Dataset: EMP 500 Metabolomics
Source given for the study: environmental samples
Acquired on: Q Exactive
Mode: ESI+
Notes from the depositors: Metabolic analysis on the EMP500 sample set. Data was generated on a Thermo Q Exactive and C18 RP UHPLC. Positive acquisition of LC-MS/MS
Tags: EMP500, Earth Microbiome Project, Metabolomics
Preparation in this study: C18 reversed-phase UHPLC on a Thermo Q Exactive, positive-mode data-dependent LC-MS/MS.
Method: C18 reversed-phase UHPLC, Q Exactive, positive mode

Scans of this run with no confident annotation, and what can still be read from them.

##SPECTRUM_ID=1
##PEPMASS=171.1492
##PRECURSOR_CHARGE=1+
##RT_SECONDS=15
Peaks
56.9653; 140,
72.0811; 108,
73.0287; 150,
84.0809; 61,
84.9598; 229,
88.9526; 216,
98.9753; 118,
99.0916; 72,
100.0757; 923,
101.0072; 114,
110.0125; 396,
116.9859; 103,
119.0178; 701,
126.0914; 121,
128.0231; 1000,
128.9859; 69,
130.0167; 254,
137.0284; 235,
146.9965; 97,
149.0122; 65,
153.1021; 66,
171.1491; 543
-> Tentative composition C9H19N2O+. A better scan would help confirm this. Some main peaks are unassigned, so the spectrum may be mixed.

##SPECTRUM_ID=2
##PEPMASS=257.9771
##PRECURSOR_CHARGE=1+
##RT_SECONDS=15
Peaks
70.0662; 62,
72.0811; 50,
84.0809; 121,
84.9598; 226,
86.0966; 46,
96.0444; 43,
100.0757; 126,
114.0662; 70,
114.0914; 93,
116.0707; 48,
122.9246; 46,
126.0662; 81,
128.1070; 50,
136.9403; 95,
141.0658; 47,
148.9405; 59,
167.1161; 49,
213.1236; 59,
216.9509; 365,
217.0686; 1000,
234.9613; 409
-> Reads as inorganic or metal-containing ion. A better scan would help confirm this. Estimated probability 0.78.

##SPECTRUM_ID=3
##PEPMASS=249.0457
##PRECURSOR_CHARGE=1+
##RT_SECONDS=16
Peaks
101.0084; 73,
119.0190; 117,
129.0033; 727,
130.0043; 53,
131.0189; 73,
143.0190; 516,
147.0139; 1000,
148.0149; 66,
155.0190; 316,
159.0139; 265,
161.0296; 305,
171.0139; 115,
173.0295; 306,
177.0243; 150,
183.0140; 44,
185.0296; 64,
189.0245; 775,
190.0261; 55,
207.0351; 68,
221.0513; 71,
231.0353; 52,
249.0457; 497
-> Neutral losses: C2H4O2 to 189.0245. Tentative formulas, best first: C6H9N4O7+ (score 0.28, explains 92%). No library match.

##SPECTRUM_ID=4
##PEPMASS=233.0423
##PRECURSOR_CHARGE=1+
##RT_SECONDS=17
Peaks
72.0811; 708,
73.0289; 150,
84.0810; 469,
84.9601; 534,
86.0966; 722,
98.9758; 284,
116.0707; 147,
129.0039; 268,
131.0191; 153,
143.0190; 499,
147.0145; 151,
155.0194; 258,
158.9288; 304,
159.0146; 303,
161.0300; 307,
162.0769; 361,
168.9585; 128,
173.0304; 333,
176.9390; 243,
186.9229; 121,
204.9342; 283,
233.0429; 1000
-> Small ions: 116.0707 C5H10NO2+, 84.0810 C5H10N+, 73.0289 C3H5O2+, 72.0811 C4H10N+. No confident formula. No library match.

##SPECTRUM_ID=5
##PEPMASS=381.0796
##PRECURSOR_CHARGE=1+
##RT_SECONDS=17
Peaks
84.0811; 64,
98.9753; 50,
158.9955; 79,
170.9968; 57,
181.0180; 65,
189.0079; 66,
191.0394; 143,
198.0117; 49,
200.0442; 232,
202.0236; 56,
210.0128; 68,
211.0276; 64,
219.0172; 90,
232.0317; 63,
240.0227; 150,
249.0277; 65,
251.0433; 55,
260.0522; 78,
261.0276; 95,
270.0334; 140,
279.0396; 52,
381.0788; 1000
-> Small ions: 84.0811 C5H10N+. No confident formula. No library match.

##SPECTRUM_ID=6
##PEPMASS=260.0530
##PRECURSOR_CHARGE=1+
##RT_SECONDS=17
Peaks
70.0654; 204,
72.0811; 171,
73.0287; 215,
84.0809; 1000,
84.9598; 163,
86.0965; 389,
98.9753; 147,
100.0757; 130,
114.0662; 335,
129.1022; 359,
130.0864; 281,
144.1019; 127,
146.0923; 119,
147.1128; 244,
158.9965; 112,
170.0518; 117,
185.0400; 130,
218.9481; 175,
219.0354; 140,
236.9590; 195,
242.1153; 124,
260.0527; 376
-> Tentative composition C6H15NO8P+. This spectrum alone may not be enough to confirm it.

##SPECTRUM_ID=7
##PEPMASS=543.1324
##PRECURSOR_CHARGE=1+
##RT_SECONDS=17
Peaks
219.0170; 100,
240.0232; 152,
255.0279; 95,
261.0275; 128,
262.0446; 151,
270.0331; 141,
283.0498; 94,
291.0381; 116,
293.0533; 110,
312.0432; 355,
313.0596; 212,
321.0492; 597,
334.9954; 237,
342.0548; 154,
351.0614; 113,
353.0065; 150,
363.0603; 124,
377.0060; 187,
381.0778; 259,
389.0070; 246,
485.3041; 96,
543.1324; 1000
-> Composition C21H28NaO15+; not identified further. A better scan would help confirm this.

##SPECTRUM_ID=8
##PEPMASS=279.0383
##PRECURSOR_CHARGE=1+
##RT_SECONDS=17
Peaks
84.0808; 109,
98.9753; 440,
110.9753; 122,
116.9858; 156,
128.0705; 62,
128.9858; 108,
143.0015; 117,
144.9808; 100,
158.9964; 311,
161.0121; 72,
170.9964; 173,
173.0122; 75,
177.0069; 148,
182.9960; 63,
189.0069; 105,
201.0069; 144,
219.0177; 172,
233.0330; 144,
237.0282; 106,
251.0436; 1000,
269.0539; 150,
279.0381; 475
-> Likely calcium adduct ion: CaC8H15O8+. Estimated probability 0.87.

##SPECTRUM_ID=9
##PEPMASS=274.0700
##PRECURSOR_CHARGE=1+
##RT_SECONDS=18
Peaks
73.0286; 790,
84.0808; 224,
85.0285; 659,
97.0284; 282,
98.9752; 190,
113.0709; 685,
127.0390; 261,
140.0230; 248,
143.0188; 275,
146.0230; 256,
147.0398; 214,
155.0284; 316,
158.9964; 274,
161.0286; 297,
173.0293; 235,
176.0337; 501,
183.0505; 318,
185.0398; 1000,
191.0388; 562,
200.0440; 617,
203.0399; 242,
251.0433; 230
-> Small ions: 113.0709 C5H9N2O+, 85.0285 C4H5O2+, 84.0808 C5H10N+, 73.0286 C3H5O2+. No confident formula. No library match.

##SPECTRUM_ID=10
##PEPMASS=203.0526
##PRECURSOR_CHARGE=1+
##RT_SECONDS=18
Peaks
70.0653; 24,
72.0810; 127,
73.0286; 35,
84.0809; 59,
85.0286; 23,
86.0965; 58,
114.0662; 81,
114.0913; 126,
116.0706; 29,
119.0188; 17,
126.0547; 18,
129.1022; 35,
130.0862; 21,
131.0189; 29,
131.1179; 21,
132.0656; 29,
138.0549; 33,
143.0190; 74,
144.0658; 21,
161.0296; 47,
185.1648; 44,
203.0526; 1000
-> Small ions: 73.0286 C3H5O2+. No confident formula. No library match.

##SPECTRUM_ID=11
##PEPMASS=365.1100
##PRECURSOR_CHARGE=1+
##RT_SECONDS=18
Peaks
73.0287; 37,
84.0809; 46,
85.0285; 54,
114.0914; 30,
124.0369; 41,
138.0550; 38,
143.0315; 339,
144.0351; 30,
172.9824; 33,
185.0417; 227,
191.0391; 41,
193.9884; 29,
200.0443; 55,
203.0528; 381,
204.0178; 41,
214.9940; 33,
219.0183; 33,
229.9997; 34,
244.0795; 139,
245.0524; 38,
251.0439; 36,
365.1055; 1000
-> Small ions: 85.0285 C4H5O2+, 84.0809 C5H10N+, 73.0287 C3H5O2+. No confident formula. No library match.

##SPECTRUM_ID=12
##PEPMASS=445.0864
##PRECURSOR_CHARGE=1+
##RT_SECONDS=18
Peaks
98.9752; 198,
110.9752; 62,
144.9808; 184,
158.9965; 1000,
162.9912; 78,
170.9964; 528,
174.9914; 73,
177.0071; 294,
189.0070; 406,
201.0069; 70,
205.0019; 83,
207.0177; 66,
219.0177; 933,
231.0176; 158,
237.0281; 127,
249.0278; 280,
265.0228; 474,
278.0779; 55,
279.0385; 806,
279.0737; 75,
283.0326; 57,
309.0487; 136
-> Neutral losses: C6H12O6 to 265.0228. Tentative formulas, best first: C11H27O14P2+ (score 0.16, explains 97%). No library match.

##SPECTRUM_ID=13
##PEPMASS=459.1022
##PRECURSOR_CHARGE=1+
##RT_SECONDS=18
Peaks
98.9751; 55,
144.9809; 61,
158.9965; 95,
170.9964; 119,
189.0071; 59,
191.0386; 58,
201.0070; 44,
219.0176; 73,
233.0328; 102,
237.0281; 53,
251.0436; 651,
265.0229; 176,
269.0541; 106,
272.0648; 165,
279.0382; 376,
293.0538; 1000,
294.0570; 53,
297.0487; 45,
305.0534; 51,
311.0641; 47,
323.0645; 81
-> Neutral losses: C6H12O6 to 279.0382. Tentative formulas, best first: C12H29O14P2+ (score 0.13, explains 100%). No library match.

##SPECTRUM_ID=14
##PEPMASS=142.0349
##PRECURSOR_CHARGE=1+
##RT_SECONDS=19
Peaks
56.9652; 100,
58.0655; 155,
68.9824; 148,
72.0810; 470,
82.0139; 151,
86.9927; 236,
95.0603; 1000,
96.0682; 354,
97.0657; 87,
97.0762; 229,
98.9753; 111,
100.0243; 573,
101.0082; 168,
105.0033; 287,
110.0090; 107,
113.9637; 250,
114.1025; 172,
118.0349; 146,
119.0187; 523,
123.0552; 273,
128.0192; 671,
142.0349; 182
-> Likely magnesium adduct ion: MgC4H8NO3+. Estimated probability 0.57.

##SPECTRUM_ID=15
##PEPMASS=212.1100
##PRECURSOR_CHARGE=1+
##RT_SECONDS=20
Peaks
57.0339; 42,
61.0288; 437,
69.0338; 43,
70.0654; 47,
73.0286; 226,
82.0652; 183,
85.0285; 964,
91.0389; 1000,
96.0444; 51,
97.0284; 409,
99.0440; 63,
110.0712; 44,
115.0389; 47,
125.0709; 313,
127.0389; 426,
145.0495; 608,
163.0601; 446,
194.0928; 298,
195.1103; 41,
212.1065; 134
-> Small ions: 82.0652 C5H8N+. No confident formula. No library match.

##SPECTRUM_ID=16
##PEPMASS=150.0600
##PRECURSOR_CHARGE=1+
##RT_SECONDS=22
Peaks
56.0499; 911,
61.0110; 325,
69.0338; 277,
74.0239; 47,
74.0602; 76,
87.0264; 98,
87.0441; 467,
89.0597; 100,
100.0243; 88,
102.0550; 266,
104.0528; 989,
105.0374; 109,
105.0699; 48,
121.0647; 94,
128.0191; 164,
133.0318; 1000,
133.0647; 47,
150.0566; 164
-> Likely formula C5H11NO2S ([M+H]+, ion C5H12NO2S+). Likely class: Carboxylic acids and derivatives. Estimated probability 0.82.
Annotated peaks: 56.0499 C3H6N+ loss of C2H6O2S | 61.0110 C2H5S+ loss of C3H7NO2 | 69.0338 C4H5O+ loss of CH7NOS | 74.0239 C2H4NO2+ loss of C3H8S | 74.0602 C3H8NO+ loss of C2H4OS | 87.0264 C4H7S+ loss of CH5NO2 | 87.0441 C4H7O2+ loss of CH5NS | 89.0597 C4H9O2+ loss of CH3NS | 102.0550 C4H8NO2+ loss of CH4S | 104.0528 C4H10NS+ loss of CH2O2 | 105.0374 C4H9OS+ loss of CH3NO | 133.0318 C5H9O2S+ loss of NH3 | 150.0566 C5H12NO2S+ (precursor)
Candidates for C5H11NO2S [M+H]+, with the chance of each: Methionine, CSCCC(N)C(=O)O: 14% | other: 86%

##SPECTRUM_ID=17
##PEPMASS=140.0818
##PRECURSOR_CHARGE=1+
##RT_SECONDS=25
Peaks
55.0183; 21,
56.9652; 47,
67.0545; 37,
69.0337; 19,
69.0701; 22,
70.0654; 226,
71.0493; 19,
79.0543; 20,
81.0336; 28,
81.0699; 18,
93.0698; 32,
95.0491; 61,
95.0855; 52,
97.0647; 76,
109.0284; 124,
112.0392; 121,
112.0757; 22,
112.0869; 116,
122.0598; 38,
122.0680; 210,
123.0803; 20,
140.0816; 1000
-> Likely formula C6H9N3O ([M+H]+, ion C6H10N3O+).

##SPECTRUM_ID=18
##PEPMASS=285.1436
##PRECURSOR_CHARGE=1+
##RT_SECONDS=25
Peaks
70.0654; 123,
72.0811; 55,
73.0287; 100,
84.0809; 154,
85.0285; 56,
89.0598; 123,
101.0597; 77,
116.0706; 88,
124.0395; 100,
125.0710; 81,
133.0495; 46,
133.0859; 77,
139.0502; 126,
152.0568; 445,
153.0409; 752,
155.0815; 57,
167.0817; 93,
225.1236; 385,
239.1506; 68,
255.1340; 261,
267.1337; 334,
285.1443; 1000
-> Tentative composition C13H21N2O5+. A better scan would help confirm this. Estimated probability 0.73.
Annotated peaks: 70.0654 C4H8N+ | 72.0811 C4H10N+ | 73.0287 C3H5O2+ | 84.0809 C5H10N+ | 85.0285 C4H5O2+ | 89.0598 C4H9O2+ | 101.0597 C5H9O2+ | 116.0706 C5H10NO2+ | 124.0395 C6H6NO2+ | 125.0710 C6H9N2O+ | 133.0495 C5H9O4+ | 133.0859 C6H13O3+ | 139.0502 C6H7N2O2+ | 155.0815 C7H11N2O2+ | 167.0817 C8H11N2O2+ | 225.1236 C11H17N2O3+ loss of C2H4O2 | 255.1340 C12H19N2O4+ loss of CH2O | 267.1337 C13H19N2O4+ loss of H2O | 285.1443 C13H21N2O5+ (precursor)

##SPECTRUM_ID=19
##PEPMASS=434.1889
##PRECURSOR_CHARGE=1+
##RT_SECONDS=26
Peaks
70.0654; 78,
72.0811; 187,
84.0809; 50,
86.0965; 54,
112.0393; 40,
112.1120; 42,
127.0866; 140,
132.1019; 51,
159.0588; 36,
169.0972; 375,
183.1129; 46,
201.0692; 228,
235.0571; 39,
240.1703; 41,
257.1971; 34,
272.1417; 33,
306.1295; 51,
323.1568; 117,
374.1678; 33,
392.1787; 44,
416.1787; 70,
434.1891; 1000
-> Likely formula C17H31N5O4S2 ([M+H]+, ion C17H32N5O4S2+). Estimated probability 0.87.
Annotated peaks: 70.0654 C4H8N+ | 72.0811 C4H10N+ | 84.0809 C5H10N+ | 86.0965 C5H12N+ | 112.0393 C5H6NO2+ | 112.1120 C7H14N+ | 127.0866 C6H11N2O+ | 132.1019 C6H14NO2+ | 159.0588 C6H11N2OS+ | 169.0972 C8H13N2O2+ | 183.1129 C9H15N2O2+ | 240.1703 C12H22N3O2+ | 257.1971 C12H25N4O2+ | 272.1417 C12H22N3O2S+ | 306.1295 C12H24N3O2S2+ | 323.1568 C12H27N4O2S2+ | 374.1678 C15H28N5O2S2+ loss of C2H4O2 | 392.1787 C15H30N5O3S2+ loss of C2H2O | 416.1787 C17H30N5O3S2+ loss of H2O | 434.1891 C17H32N5O4S2+ (precursor)

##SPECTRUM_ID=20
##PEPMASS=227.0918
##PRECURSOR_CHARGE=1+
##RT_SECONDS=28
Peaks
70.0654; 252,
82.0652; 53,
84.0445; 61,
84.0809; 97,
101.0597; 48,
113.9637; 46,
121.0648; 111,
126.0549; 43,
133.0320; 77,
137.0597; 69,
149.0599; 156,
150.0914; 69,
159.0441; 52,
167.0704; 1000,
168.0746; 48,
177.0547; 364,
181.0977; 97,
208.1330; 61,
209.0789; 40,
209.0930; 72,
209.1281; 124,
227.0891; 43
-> Neutral losses: C2H4O2 to 167.0704. Small ions: 84.0809 C5H10N+, 84.0445 C4H6NO+, 82.0652 C5H8N+, 70.0654 C4H8N+. No confident formula. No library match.

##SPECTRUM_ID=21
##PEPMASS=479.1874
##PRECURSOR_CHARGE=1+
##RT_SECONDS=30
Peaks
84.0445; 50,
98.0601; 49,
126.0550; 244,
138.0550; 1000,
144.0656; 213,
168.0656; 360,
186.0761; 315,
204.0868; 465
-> [M+H-H2O]+ of C19H32N2O13; probably (NAG)(NAM)-None, CC(=O)NC1C(OC2C(CO)OC(O)C(NC(C)=O)C2OC(C)C(=O)O)OC(CO)C(O)C1O or a near isomer. Likely class: Organooxygen compounds. Estimated probability 0.82.
Annotated peaks: 84.0445 C4H6NO+ | 98.0601 C5H8NO+ | 126.0550 C6H8NO2+ | 138.0550 C7H8NO2+ | 144.0656 C6H10NO3+ | 168.0656 C8H10NO3+ | 186.0761 C8H12NO4+ | 204.0868 C8H14NO5+
Candidates, with the chance of each: (NAG)(NAM)-None, CC(=O)NC1C(OC2C(CO)OC(O)C(NC(C)=O)C2OC(C)C(=O)O)OC(CO)C(O)C1O as [M+H-H2O]+: 48% | (NAG)(anNAM)-None, CC(=O)NC1C(OC2C3COC(O3)C(NC(C)=O)C2OC(C)C(=O)O)OC(CO)C(O)C1O as [M+H]+: 7% | beta-MurNAc-(1->4)-GlcpNAc, CC(=O)NC1C(O)OC(CO)C(OC2OC(CO)C(O)C(OC(C)C(=O)O)C2NC(C)=O)C1O as [M+H-H2O]+: 7% | CC(=O)NC1C(OC(=O)C(C)OC2C(O)C(CO)OC(O)C2NC(C)=O)OC(CO)C(O)C1O as [M+H-H2O]+: 3% | other: 35%

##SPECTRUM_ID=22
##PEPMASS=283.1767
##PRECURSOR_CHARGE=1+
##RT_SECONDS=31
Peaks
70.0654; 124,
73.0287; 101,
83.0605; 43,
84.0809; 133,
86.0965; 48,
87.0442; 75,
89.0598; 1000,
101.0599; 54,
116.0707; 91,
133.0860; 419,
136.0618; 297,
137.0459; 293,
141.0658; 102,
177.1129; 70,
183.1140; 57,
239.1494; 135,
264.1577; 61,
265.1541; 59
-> Small ions: 141.0658 C6H9N2O2+, 116.0707 C5H10NO2+, 89.0598 C4H9O2+, 84.0809 C5H10N+, 73.0287 C3H5O2+, 70.0654 C4H8N+. Tentative formulas, best first: C13H23N4O3+ (score 0.24, explains 85%). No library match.
